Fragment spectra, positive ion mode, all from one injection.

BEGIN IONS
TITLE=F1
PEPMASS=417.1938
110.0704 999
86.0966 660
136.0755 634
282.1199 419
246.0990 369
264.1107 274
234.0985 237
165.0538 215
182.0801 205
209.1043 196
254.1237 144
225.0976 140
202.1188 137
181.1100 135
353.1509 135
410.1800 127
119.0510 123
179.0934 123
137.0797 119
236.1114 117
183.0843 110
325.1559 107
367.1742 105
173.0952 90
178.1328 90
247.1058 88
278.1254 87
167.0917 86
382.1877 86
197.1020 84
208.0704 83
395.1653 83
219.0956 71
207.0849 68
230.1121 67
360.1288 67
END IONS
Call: By mass alone: 136.0755 C8H10NO+, 110.0704 C5H8N3+, 86.0966 C5H12N+. Retention 133 s.

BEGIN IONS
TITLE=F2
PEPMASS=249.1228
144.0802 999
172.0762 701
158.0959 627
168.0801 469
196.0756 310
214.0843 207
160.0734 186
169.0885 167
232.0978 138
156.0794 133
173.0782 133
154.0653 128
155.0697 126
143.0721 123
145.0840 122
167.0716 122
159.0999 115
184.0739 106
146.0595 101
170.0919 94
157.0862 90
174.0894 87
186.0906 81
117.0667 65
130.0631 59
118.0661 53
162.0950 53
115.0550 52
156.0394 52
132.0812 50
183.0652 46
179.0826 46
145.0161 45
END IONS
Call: Likely formula C13H16N2O3 ([M+H]+, ion C13H17N2O3+). Estimated probability 0.82. Retention 96 s.
Fragment ions: m/z 196.0756 C13H10NO+ (loss of 2 H2O + NH3); m/z 186.0906 C12H12NO+ (loss of CH5NO2); m/z 172.0762 C11H10NO+ (loss of C2H7NO2); m/z 169.0885 C12H11N+•; m/z 168.0801 C12H10N+ (loss of CH7NO3); m/z 167.0716 C12H9N+•; m/z 158.0959 C11H12N+ (loss of C2H5NO3); m/z 157.0862 C8H13O3+ (loss of C5H4N2); m/z 155.0697 C8H11O3+ (loss of C5H6N2); m/z 154.0653 C11H8N+ (loss of C2H9NO3); m/z 146.0595 C9H8NO+ (loss of C4H9NO2); m/z 144.0802 C10H10N+ (loss of C3H7NO3); m/z 143.0721 C10H9N+•; m/z 132.0812 C9H10N+ (loss of C4H7NO3)
Chance of each structure for C13H16N2O3 [M+H]+: 0.26 2-amino-3-[2-(2-hydroxyethyl)-1H-indol-3-yl]propanoic acid, NC(Cc1c(CCO)[nH]c2ccccc12)C(=O)O; 0.06 NC(CC12COCC1Nc1ccccc12)C(=O)O; 0.04 NC(CC12CCOC1Nc1ccccc12)C(=O)O; 0.04 NC(CC12OCCC1Nc1ccccc12)C(=O)O; 0.60 other

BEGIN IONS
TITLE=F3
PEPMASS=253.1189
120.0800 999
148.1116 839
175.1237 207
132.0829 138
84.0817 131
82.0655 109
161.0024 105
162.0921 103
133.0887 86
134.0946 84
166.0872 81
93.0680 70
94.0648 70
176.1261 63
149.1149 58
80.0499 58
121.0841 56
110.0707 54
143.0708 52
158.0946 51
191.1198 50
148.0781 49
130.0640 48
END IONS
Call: [M+H]+ of C12H16N2O4; a weak lead is Ser-phe, NC(CO)C(=O)NC(Cc1ccccc1)C(=O)O or something close to it. A better scan would help confirm this. Estimated probability 0.56. Retention 63 s.
Fragment ions: m/z 148.1116 C10H14N+ (loss of C2H3NO4); m/z 143.0708 C7H11O3+ (loss of C5H6N2O); m/z 130.0640 C9H8N+ (loss of C3H9NO4); m/z 120.0800 C8H10N+ (loss of C4H7NO4); m/z 94.0648 C6H8N+ (loss of C6H9NO4); m/z 82.0655 C5H8N+ (loss of C7H9NO4); m/z 80.0499 C5H6N+ (loss of C7H11NO4)
Chance of each structure for C12H16N2O4 [M+H]+: 0.32 Ser-phe, NC(CO)C(=O)NC(Cc1ccccc1)C(=O)O; 0.68 other

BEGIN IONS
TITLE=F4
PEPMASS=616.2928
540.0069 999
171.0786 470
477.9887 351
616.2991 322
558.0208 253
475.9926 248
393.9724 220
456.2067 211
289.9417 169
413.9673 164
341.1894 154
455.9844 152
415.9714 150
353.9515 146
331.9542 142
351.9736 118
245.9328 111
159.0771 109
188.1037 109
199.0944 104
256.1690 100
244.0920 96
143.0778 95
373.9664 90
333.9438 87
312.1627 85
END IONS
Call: The ion is C25H42N7O11+. A better scan would help confirm this. Much of the strong signal is not assigned to this ion. Retention 135 s.

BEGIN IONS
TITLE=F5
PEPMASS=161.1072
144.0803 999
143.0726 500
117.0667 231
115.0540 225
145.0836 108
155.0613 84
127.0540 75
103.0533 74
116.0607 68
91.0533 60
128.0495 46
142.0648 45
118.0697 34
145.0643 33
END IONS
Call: Likely Tryptamine, NCCc1c[nH]c2ccccc12 (C10H12N2, [M+H]+). Estimated probability 0.83. Retention 93 s.
Fragment ions: m/z 144.0803 C10H10N+ (loss of NH3); m/z 143.0726 C10H9N+•; m/z 115.0540 C9H7+ (loss of CH6N2); m/z 103.0533 C8H7+ (loss of C2H6N2); m/z 91.0533 C7H7+ (loss of C3H6N2)
Chance of each structure for C10H12N2 [M+H]+: 0.83 Tryptamine, NCCc1c[nH]c2ccccc12; 0.17 other

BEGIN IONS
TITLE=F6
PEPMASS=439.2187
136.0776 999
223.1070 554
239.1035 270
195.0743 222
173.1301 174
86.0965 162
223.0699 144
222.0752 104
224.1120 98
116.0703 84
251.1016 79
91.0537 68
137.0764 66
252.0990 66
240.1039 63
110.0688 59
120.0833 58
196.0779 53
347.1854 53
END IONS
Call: By mass alone: 116.0703 C5H10NO2+, 91.0537 C7H7+, 86.0965 C5H12N+. Retention 112 s.

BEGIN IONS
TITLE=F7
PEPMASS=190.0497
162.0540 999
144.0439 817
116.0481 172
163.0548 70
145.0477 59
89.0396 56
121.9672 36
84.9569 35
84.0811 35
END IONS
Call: Likely Kynurenic acid, O=C(O)c1cc(=O)c2ccccc2[nH]1 (C10H7NO3, [M+H]+). Estimated probability 0.78. Retention 105 s.
Fragment ions: m/z 162.0540 C9H8NO2+ (loss of CO); m/z 144.0439 C9H6NO+ (loss of CH2O2)
Chance of each structure for C10H7NO3 [M+H]+: 0.78 Kynurenic acid, O=C(O)c1cc(=O)c2ccccc2[nH]1; 0.05 8-hydroxy-2-quinolinecarboxylic acid, O=C(O)c1ccc2cccc(O)c2n1; 0.17 other

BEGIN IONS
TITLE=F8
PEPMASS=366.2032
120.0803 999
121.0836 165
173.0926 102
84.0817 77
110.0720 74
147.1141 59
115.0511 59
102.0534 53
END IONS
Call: Best ion formula, uncertain: C18H28N3O5+. A better scan would help confirm this. Estimated probability 0.67. Retention 142 s.
Fragment ions: m/z 173.0926 C7H13N2O3+ (loss of C11H15NO2); m/z 120.0803 C8H10N+

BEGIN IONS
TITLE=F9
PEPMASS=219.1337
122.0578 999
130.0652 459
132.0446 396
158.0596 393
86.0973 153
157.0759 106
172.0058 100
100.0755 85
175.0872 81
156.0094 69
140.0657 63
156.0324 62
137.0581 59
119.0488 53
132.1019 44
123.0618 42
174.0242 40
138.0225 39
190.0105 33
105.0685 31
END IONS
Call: Likely formula C9H18N2O4 ([M+H]+, ion C9H19N2O4+). A better scan would help confirm this. Estimated probability 0.93. Retention 38 s.
Fragment ions: m/z 132.1019 C6H14NO2+ (loss of C3H5NO2); m/z 130.0652 C9H8N+ (loss of H11NO4); m/z 119.0488 C8H7O+ (loss of CH12N2O3); m/z 100.0755 C5H10NO+ (loss of C4H9NO3)

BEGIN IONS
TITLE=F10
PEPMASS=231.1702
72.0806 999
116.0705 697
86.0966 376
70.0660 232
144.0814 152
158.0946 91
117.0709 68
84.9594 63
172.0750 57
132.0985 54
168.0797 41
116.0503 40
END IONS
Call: Best ion formula, uncertain: C11H23N2O3+. This spectrum alone may not be enough to confirm it. Estimated probability 0.75. Retention 97 s.
Fragment ions: m/z 116.0705 C5H10NO2+ (loss of C6H13NO); m/z 86.0966 C5H12N+ (loss of C6H11NO3); m/z 72.0806 C4H10N+ (loss of C7H13NO3)

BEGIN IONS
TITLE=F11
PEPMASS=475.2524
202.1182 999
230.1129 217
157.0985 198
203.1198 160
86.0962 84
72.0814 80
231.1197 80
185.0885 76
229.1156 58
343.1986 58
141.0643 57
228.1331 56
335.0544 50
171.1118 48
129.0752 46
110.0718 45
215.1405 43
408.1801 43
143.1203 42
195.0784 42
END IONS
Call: Best ion formula, uncertain: C19H35N6O8+. Estimated probability 0.54. Retention 144 s.
Fragment ions: m/z 231.1197 C7H15N6O3+; m/z 230.1129 C9H16N3O4+; m/z 228.1331 C10H18N3O3+; m/z 202.1182 C8H16N3O3+; m/z 171.1118 C8H15N2O2+; m/z 110.0718 C5H8N3+; m/z 86.0962 C5H12N+; m/z 72.0814 C4H10N+

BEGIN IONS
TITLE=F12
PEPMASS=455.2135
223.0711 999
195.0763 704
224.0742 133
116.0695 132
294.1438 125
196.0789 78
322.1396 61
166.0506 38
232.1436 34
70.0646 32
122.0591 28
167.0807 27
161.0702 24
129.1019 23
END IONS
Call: Best ion formula, uncertain: C20H31N4O8+. Another ion of the same compound would help confirm this. Estimated probability 0.66. Retention 148 s.
Fragment ions: m/z 322.1396 C15H20N3O5+ (loss of C5H11NO3); m/z 294.1438 C14H20N3O4+ (loss of C6H11NO4); m/z 223.0711 C10H11N2O4+; m/z 195.0763 C9H11N2O3+; m/z 116.0695 C5H10NO2+

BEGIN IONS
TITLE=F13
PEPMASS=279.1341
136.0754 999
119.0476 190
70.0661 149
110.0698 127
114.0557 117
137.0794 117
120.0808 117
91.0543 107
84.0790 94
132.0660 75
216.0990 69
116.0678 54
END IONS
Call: [M+H]+ of C14H18N2O4; a weak lead is tyrosyl-proline, NC(Cc1ccc(O)cc1)C(=O)N1CCCC1C(=O)O or something close to it. A better scan would help confirm this. Estimated probability 0.62. Retention 58 s.
Fragment ions: m/z 136.0754 C8H10NO+ (loss of C6H9NO3); m/z 132.0660 C5H10NO3+ (loss of C9H9NO); m/z 120.0808 C8H10N+ (loss of C6H9NO4); m/z 91.0543 C7H7+ (loss of C7H12N2O4)
Chance of each structure for C14H18N2O4 [M+H]+: 0.62 tyrosyl-proline, NC(Cc1ccc(O)cc1)C(=O)N1CCCC1C(=O)O; 0.04 NC(Cc1ccccc1)C(=O)N1CC(O)CC1C(=O)O; 0.34 other

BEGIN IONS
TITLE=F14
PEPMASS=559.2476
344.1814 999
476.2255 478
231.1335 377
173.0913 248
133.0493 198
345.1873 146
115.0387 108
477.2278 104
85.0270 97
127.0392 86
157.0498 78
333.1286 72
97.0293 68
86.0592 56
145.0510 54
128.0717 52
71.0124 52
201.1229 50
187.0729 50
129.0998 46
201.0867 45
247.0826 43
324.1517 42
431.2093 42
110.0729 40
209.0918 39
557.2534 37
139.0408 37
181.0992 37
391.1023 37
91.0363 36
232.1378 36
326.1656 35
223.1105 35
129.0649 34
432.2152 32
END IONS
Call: By mass alone: 173.0913 C7H13N2O3+, 133.0493 C5H9O4+, 127.0392 C6H7O3+, 115.0387 C5H7O3+, 71.0124 C3H3O2+. Retention 31 s.

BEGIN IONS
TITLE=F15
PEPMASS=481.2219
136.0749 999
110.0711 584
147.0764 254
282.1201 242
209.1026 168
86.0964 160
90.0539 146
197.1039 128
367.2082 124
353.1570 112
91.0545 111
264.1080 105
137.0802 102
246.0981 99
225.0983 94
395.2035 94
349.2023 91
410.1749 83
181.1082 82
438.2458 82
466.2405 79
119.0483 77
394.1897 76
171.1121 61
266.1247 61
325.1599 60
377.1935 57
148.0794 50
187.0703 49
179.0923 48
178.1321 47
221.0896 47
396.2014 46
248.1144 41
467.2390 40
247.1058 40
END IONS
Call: By mass alone: 171.1121 C8H15N2O2+, 147.0764 C5H11N2O3+, 110.0711 C5H8N3+, 91.0545 C7H7+, 86.0964 C5H12N+. Retention 151 s.

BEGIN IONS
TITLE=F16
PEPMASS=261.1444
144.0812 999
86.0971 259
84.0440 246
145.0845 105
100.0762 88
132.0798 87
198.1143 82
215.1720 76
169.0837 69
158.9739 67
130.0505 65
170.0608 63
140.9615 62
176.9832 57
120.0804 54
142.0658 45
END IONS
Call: Likely formula C11H20N2O5 ([M+H]+, ion C11H21N2O5+). Class: Carboxylic acids and derivatives. A better scan would help confirm this. Estimated probability 0.85. Retention 93 s.
Fragment ions: m/z 144.0812 C10H10N+ (loss of CH11NO5); m/z 132.0798 C9H10N+ (loss of C2H11NO5); m/z 130.0505 C5H8NO3+ (loss of C6H13NO2); m/z 120.0804 C8H10N+ (loss of C3H11NO5); m/z 100.0762 C5H10NO+ (loss of C6H11NO4); m/z 86.0971 C5H12N+ (loss of C6H9NO5); m/z 84.0440 C4H6NO+ (loss of C7H15NO4)
Chance of each structure for C11H20N2O5 [M+H]+: 0.35 glutamylisoleucine, CCC(C)C(NC(=O)C(N)CCC(=O)O)C(=O)O; 0.03 Glu-Leu, CC(C)CC(NC(=O)C(N)CCC(=O)O)C(=O)O; 0.03 gamma-Glu-Ile, CCC(C)C(NC(=O)CCC(N)C(=O)O)C(=O)O; 0.59 other

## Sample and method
Sample origin: Acinonyx jubatus
Instrument: maXis
Study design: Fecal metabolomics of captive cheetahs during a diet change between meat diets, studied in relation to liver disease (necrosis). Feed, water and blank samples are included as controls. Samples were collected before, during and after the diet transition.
Health: healthy
Material: feces
Method: C18 positive ESI maXis
Dataset: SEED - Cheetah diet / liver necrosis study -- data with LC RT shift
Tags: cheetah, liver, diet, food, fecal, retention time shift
